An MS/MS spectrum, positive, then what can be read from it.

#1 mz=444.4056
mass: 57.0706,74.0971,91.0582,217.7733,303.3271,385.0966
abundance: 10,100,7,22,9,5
assignment: C4H9+,C4H12N+,-,-,-,-
Identity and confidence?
Tentative composition C26H54NO4+. Confidence 0.76. RT 12.8 min.

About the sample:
Mass spectrometer: Q Exactive HF
Run type: standard
Dataset: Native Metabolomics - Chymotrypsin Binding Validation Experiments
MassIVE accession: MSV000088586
